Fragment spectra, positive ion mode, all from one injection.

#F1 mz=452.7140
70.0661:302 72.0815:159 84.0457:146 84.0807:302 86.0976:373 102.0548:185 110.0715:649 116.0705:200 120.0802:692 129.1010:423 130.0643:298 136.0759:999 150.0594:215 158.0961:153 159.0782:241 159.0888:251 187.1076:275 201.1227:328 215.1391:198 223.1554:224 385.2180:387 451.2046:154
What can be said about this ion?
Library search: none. Formula: undetermined. By mass alone: 158.0961 C11H12N+, 120.0802 C8H10N+, 116.0705 C5H10NO2+, 102.0548 C4H8NO2+, 86.0976 C5H12N+, 84.0807 C5H10N+, 72.0815 C4H10N+, 70.0661 C4H8N+. Retention time: 3.0 min.

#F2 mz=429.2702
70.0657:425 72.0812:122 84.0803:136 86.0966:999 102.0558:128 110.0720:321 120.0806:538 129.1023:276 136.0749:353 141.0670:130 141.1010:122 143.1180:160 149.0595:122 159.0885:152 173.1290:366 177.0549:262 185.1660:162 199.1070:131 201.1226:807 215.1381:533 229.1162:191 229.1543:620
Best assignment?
Ion formula probably C20H37N4O6+. Estimated probability 0.90. Retention time: 3.2 min.
Peaks:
  70.0657 C4H8N+
  72.0812 C4H10N+
  84.0803 C5H10N+
  86.0966 C5H12N+
  102.0558 C4H8NO2+
  110.0720 C5H8N3+
  120.0806 C8H10N+
  129.1023 C6H13N2O+
  136.0749 C8H10NO+
  141.0670 C6H9N2O2+
  143.1180 C7H15N2O+
  149.0595 C9H9O2+
  159.0885 C5H11N4O2+
  173.1290 C8H17N2O2+
  177.0549 C10H9O3+
  185.1660 C10H21N2O+
  199.1070 C9H15N2O3+
  201.1226 C9H17N2O3+
  215.1381 C10H19N2O3+
  229.1543 C11H21N2O3+

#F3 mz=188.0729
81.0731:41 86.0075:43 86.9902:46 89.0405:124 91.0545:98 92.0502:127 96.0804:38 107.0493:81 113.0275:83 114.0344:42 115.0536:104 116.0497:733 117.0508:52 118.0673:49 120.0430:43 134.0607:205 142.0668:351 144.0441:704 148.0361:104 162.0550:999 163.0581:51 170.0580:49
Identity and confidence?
Ion formula probably C8H14NO2S+. The call may need more than this one scan. Some main peaks are unassigned, so the spectrum may be mixed. Retention time: 2.4 min.

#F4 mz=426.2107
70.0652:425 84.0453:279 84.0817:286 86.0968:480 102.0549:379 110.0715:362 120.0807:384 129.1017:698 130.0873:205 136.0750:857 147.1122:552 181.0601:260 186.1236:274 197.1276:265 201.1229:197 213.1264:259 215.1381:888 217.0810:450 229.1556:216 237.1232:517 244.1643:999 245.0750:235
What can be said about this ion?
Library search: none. Formula: undetermined. By mass alone: 147.1122 C6H15N2O2+, 130.0873 C6H12NO2+, 120.0807 C8H10N+, 102.0549 C4H8NO2+, 86.0968 C5H12N+, 84.0817 C5H10N+, 84.0453 C4H6NO+, 70.0652 C4H8N+. Retention time: 2.8 min.

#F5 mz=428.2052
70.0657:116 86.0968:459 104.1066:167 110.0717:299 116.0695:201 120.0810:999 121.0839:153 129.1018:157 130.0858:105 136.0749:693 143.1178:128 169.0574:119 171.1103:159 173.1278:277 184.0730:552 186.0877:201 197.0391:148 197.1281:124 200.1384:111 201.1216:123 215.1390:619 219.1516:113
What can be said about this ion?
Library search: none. Formula: undetermined. By mass alone: 120.0810 C8H10N+, 116.0695 C5H10NO2+, 104.1066 C5H14NO+, 86.0968 C5H12N+, 70.0657 C4H8N+. Retention time: 3.2 min.

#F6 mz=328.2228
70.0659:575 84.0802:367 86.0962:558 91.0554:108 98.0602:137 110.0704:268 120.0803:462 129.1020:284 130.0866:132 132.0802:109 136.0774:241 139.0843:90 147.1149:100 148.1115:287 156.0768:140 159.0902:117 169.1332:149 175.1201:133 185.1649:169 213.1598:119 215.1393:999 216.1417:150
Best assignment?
Tentatively Ile-Pro-Val, CCC(C)C(N)C(=O)N1CCCC1C(=O)NC(C(=O)O)C(C)C or a related isomer (C16H29N3O4, [M+H]+). Estimated probability 0.52. Retention time: 3.0 min.
Peaks:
  70.0659 C4H8N+
  84.0802 C5H10N+
  86.0962 C5H12N+
  91.0554 C7H7+
  98.0602 C5H8NO+
  110.0704 C5H8N3+
  120.0803 C8H10N+
  129.1020 C6H13N2O+
  130.0866 C6H12NO2+
  132.0802 C9H10N+
  148.1115 C10H14N+
  156.0768 C6H10N3O2+
  169.1332 C9H17N2O+
  185.1649 C10H21N2O+
  213.1598 C11H21N2O2+
  215.1393 C10H19N2O3+
Ranked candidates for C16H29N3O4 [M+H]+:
  Leu-Pro-Val, CC(C)CC(N)C(=O)N1CCCC1C(=O)NC(C(=O)O)C(C)C: 0.27
  Ile-Pro-Val, CCC(C)C(N)C(=O)N1CCCC1C(=O)NC(C(=O)O)C(C)C: 0.23
  other: 0.50

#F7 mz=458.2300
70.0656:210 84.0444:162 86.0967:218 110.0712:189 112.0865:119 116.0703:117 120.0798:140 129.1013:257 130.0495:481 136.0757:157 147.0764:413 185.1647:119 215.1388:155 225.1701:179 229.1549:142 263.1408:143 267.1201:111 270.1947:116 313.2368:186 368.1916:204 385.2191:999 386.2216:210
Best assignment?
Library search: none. Formula: undetermined. By mass alone: 130.0495 C5H8NO3+, 116.0703 C5H10NO2+, 112.0865 C5H10N3+, 86.0967 C5H12N+, 84.0444 C4H6NO+, 70.0656 C4H8N+. Retention time: 2.6 min.

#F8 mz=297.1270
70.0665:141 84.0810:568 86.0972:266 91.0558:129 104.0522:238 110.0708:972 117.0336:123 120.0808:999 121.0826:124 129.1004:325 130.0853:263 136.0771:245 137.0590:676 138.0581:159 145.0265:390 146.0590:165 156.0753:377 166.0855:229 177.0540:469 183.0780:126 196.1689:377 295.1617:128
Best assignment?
Ion formula probably C14H21N2O3S+. Estimated probability 0.52. Retention time: 3.0 min.
Peaks:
  84.0810 C5H10N+
  86.0972 C5H12N+
  104.0522 C4H10NS+
  117.0336 C8H5O+
  120.0808 C8H10N+
  130.0853 C6H12NO2+
  137.0590 C8H9O2+
  138.0581 C4H12NO2S+
  146.0590 C9H8NO+
  166.0855 C9H12NO2+
  177.0540 C10H9O3+

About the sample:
Sample origin: Mus musculus
Mass spectrometer: maXis
Preparation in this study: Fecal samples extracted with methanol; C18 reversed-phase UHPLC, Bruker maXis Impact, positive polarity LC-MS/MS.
Run details: extract: methanol; material: feces; method: C18 RP-UHPLC, positive mode, maXis Impact
Data set: SEED Mouse Fecal
